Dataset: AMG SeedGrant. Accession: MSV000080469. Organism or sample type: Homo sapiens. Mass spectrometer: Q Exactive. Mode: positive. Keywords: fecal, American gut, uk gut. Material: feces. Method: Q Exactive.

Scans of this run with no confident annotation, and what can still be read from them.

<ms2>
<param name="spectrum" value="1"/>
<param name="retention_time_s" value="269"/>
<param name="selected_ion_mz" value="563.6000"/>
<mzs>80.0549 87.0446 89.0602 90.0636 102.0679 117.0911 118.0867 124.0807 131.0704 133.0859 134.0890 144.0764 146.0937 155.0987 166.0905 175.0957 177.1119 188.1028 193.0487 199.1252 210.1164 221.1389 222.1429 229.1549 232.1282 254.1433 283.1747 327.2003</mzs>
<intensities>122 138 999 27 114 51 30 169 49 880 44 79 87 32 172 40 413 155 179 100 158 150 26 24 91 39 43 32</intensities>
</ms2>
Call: Low-mass fragments fit 144.0764 C5H10N3O2+, 133.0859 C6H13O3+, 117.0911 C6H13O2+, 89.0602 C4H9O2+, 87.0446 C4H7O2+. Possible markers: 133.0859 (polyethylene glycol unit), 89.0602 (polyethylene glycol unit). No formula scored well. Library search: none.

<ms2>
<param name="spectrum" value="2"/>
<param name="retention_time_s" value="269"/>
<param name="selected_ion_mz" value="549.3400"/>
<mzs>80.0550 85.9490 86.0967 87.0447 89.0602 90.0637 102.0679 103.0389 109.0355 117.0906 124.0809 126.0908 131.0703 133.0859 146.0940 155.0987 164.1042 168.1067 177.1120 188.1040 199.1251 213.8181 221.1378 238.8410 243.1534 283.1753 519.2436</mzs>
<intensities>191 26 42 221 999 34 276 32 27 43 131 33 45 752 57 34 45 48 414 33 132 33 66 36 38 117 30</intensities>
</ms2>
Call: Low-mass fragments fit 133.0859 C6H13O3+, 89.0602 C4H9O2+, 87.0447 C4H7O2+. Possible markers: 133.0859 (polyethylene glycol unit), 89.0602 (polyethylene glycol unit). No formula scored well. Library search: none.

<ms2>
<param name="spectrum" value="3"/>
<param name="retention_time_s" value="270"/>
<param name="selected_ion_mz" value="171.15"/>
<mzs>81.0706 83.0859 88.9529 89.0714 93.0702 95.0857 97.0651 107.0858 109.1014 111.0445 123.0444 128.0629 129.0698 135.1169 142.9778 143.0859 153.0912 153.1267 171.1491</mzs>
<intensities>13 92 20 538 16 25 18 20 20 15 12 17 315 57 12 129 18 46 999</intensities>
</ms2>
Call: Low-mass fragments fit 89.0714 C3H9N2O+, 83.0859 C6H11+. No formula scored well. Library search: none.

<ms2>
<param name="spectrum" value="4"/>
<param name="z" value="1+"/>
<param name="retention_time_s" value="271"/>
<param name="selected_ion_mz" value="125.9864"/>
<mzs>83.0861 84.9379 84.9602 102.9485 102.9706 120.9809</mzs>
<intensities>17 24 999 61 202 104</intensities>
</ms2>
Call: Probably not a sample metabolite as such: calcium adduct ion, CaC3H4NO2+. (p = 0.65)

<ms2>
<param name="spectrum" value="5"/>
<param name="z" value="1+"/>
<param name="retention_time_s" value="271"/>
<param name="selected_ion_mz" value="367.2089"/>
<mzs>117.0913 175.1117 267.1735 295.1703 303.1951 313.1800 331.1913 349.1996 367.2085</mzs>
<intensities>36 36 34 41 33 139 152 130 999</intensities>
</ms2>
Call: Low-mass fragments fit 117.0913 C6H13O2+. No formula scored well. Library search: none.

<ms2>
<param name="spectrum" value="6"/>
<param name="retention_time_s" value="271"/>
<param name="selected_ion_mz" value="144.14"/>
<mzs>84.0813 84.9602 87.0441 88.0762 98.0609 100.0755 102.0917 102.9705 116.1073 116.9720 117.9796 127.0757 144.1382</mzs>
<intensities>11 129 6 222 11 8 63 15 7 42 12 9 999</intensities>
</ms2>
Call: Low-mass fragments fit 102.0917 C5H12NO+, 88.0762 C4H10NO+. No formula scored well. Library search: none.

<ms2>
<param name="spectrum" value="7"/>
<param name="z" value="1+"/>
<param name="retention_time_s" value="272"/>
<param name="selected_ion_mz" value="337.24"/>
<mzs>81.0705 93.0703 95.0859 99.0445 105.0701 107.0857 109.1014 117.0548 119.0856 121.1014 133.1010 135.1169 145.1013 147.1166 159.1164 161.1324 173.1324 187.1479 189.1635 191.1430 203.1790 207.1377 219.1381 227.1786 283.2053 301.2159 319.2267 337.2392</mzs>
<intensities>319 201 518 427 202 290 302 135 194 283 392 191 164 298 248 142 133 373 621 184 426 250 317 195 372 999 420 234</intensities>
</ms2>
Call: Low-mass fragments fit 173.1324 C13H17+, 161.1324 C12H17+, 159.1164 C12H15+, 147.1166 C11H15+, 145.1013 C11H13+, 135.1169 C10H15+, 133.1010 C10H13+, 121.1014 C9H13+, 119.0856 C9H11+, 117.0548 C5H9O3+, 109.1014 C8H13+, 107.0857 C8H11+, 105.0701 C8H9+, 99.0445 C5H7O2+, 95.0859 C7H11+, 93.0703 C7H9+, 81.0705 C6H9+. No formula scored well. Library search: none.

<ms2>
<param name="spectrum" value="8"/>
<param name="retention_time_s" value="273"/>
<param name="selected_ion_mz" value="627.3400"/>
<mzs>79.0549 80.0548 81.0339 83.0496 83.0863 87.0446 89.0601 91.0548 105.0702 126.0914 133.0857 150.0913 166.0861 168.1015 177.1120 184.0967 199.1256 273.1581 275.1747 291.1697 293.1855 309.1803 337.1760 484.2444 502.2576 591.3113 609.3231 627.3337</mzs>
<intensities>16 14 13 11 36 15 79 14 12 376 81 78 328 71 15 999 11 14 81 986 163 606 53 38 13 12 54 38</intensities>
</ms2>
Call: Low-mass fragments fit 150.0913 C9H12NO+, 126.0914 C7H12NO+, 89.0601 C4H9O2+. No formula scored well. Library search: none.

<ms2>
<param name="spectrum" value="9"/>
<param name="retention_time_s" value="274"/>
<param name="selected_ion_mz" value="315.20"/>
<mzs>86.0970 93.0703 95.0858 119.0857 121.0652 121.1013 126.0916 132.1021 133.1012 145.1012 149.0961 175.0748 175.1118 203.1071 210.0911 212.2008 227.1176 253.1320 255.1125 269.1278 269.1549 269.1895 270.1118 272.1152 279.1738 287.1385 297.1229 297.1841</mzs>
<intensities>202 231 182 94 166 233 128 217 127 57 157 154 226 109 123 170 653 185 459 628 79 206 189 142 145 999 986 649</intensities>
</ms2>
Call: Low-mass fragments fit 132.1021 C6H14NO2+, 121.1013 C9H13+, 95.0858 C7H11+, 93.0703 C7H9+, 86.0970 C5H12N+. Possible markers: 86.0970 (leucine or isoleucine immonium). No formula scored well. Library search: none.

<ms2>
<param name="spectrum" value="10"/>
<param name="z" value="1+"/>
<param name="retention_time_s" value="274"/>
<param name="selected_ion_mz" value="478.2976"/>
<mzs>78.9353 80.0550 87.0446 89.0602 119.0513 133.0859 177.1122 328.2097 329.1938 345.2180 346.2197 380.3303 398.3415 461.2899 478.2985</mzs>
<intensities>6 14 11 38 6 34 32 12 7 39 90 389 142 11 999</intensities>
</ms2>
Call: Low-mass fragments fit 133.0859 C6H13O3+, 89.0602 C4H9O2+. No formula scored well. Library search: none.

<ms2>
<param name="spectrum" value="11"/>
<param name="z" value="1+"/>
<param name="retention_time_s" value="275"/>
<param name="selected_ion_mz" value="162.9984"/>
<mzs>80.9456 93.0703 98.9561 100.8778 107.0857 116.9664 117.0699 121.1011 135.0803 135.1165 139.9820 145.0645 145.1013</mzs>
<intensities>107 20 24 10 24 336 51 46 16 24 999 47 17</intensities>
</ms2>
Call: Likely inorganic or metal-containing ion. (p = 0.80)

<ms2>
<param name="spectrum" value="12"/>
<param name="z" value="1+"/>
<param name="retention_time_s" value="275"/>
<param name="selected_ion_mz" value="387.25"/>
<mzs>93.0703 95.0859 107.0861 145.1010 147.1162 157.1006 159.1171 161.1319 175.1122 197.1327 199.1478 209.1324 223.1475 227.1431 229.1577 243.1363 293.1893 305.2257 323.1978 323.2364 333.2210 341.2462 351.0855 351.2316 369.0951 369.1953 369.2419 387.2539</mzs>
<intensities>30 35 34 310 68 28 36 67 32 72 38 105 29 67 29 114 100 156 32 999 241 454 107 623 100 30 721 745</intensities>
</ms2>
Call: Low-mass fragments fit 161.1319 C12H17+, 147.1162 C11H15+, 145.1010 C11H13+. No formula scored well. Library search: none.

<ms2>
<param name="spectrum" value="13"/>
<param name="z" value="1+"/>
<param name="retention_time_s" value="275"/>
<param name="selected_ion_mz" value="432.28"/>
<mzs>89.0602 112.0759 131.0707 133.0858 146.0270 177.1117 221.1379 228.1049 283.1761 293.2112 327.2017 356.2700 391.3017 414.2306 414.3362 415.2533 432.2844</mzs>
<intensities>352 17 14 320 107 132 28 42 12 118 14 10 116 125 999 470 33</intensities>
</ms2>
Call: Low-mass fragments fit 133.0858 C6H13O3+, 89.0602 C4H9O2+. Possible markers: 133.0858 (polyethylene glycol unit), 89.0602 (polyethylene glycol unit). No formula scored well. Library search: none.

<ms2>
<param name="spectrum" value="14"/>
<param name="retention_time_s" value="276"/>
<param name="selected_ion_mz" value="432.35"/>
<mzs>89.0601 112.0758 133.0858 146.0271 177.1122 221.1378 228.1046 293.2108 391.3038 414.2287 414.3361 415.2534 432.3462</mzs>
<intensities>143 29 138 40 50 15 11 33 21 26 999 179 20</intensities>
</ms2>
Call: Low-mass fragments fit 133.0858 C6H13O3+, 89.0601 C4H9O2+. No formula scored well. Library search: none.

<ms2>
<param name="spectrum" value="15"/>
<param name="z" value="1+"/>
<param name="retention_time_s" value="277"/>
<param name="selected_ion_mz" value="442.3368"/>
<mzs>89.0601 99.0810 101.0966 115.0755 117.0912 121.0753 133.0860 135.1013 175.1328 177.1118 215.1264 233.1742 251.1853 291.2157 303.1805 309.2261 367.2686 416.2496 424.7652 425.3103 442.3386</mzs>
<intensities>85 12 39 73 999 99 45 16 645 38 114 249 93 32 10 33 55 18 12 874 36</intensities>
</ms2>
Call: Low-mass fragments fit 121.0753 C7H9N2+, 117.0912 C6H13O2+, 115.0755 C6H11O2+, 89.0601 C4H9O2+. No formula scored well. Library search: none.

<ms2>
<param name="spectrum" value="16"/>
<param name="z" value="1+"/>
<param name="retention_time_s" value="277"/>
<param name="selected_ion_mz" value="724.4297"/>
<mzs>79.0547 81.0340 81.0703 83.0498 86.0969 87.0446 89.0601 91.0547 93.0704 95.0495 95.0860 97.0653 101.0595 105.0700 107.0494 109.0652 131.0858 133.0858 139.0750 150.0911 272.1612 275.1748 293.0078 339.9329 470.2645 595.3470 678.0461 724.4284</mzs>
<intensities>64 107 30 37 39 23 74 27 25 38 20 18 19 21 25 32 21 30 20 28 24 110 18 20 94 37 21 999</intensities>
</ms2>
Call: Low-mass fragments fit 133.0858 C6H13O3+, 131.0858 C10H11+, 109.0652 C7H9O+, 107.0494 C7H7O+, 105.0700 C8H9+, 97.0653 C6H9O+, 95.0860 C7H11+, 95.0495 C6H7O+, 93.0704 C7H9+, 91.0547 C7H7+, 89.0601 C4H9O2+, 87.0446 C4H7O2+, 86.0969 C5H12N+, 83.0498 C5H7O+, 81.0703 C6H9+, 81.0340 C5H5O+, 79.0547 C6H7+. Possible markers: 133.0858 (polyethylene glycol unit), 91.0547 (benzyl or tropylium), 89.0601 (polyethylene glycol unit). No formula scored well. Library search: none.

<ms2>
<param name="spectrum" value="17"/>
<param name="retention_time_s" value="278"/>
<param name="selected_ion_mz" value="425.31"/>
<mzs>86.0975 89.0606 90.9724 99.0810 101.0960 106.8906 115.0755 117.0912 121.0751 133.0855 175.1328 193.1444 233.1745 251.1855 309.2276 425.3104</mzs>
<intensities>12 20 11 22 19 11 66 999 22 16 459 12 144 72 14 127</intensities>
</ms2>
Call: Low-mass fragments fit 117.0912 C6H13O2+, 115.0755 C6H11O2+. No formula scored well. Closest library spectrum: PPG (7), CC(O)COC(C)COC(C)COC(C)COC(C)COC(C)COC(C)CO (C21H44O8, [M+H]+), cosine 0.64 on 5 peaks; too weak to name it.

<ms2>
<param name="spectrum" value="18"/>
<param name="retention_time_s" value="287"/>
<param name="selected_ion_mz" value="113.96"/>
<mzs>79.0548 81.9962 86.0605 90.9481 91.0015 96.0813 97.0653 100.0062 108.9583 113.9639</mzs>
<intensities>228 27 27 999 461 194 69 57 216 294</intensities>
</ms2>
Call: No formula scored well. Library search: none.

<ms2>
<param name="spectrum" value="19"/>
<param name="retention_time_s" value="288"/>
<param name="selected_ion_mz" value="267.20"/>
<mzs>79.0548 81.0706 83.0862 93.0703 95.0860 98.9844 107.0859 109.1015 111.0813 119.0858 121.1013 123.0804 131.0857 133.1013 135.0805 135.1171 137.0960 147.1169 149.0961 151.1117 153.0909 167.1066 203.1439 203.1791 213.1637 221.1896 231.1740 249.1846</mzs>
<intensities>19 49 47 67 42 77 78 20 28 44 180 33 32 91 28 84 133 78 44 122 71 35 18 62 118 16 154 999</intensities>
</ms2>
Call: No formula scored well. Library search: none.
